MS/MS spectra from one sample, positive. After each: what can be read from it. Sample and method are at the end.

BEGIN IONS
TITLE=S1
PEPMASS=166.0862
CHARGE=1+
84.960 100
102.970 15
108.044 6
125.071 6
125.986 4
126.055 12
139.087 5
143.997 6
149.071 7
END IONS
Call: Ion formula probably C9H12NO2+. May be an in-source fragment. Some main peaks are unassigned, so the spectrum may be mixed. RT = 1.4 min

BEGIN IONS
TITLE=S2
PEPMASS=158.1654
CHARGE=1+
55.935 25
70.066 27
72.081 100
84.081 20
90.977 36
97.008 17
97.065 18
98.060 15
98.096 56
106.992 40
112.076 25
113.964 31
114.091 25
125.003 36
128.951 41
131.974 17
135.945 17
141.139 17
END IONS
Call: Ion C8H20N3+, likely [M+H]+ of C8H19N3; structure open. Some main peaks are unassigned, so the spectrum may be mixed. RT = 3.5 min

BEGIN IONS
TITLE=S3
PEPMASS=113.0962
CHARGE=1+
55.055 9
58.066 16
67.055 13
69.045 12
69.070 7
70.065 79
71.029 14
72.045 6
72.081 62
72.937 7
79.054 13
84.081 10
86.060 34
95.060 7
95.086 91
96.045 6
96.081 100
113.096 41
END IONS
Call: Precursor loses H2O to 95.086, C2H6O to 67.055. Small ions: 95.086 C7H11+, 84.081 C5H10N+, 72.081 C4H10N+, 70.065 C4H8N+, 69.070 C5H9+, 69.045 C3H5N2+, 67.055 C5H7+, 58.066 C3H8N+, 55.055 C4H7+. No confident formula. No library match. RT = 5.5 min

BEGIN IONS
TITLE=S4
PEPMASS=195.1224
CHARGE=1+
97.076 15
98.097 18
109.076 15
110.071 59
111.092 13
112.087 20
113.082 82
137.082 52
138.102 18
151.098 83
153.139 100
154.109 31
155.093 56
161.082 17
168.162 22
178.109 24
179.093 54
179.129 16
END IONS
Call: Ion formula probably C8H19O5+. May be an in-source fragment. RT = 7.7 min

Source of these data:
Instrument: Q Exactive
Run type: blank
Method: solvent blank
Accession: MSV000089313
